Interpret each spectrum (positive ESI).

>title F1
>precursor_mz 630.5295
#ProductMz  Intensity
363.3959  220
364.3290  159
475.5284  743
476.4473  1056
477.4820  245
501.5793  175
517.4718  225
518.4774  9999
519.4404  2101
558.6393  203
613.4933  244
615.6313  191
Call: Likely inorganic or metal-containing ion. A better scan would help confirm this. Estimated probability 0.78. RT = 33.1 min

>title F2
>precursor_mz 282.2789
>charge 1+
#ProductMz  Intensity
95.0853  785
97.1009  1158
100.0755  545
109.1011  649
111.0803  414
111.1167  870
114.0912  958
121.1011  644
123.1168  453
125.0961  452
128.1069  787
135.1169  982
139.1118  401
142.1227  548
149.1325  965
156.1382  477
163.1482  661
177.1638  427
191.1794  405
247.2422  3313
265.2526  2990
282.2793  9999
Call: Tentatively the lipid FA 18:1 amide (C18H35NO, [M+H]+). Estimated probability 0.61. RT = 33.1 min.
Peak assignments: m/z 95.0853 C7H11+ (loss of C11H25NO) | m/z 97.1009 C7H13+ (loss of C11H23NO) | m/z 100.0755 C5H10NO+ (loss of C13H26) | m/z 109.1011 C8H13+ (loss of C10H23NO) | m/z 111.0803 C7H11O+ (loss of C11H25N) | m/z 111.1167 C8H15+ (loss of C10H21NO) | m/z 114.0912 C6H12NO+ (loss of C12H24) | m/z 121.1011 C9H13+ (loss of C9H23NO) | m/z 123.1168 C9H15+ (loss of C9H21NO) | m/z 125.0961 C8H13O+ (loss of C10H23N) | m/z 128.1069 C7H14NO+ (loss of C11H22) | m/z 135.1169 C10H15+ (loss of C8H21NO) | m/z 139.1118 C9H15O+ (loss of C9H21N) | m/z 142.1227 C8H16NO+ (loss of C10H20) | m/z 149.1325 C11H17+ (loss of C7H19NO) | m/z 156.1382 C9H18NO+ (loss of C9H18) | m/z 247.2422 C18H31+ (loss of H2O + NH3) | m/z 265.2526 C18H33O+ (loss of NH3) | m/z 282.2793 C18H36NO+ (precursor)

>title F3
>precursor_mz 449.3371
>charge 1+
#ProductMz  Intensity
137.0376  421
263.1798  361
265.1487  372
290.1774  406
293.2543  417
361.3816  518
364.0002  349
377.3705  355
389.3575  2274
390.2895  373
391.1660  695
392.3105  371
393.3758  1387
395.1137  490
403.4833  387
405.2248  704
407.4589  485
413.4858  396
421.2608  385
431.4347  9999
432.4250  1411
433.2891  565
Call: Best ion formula, uncertain: C26H45N2O4+. A better scan would help confirm this. Much of the strong signal is not assigned to this ion. RT = 33.2 min

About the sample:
Species: Homo sapiens
MS platform: LTQ Orbitrap Velos
Preparation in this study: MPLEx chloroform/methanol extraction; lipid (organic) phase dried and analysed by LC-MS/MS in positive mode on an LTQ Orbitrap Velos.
Material: Calu-3 2B4 cells
Method: lipidomics, positive mode
Treatment: MERS-CoV delta35 mutant infection
Time: 18 hours
Study: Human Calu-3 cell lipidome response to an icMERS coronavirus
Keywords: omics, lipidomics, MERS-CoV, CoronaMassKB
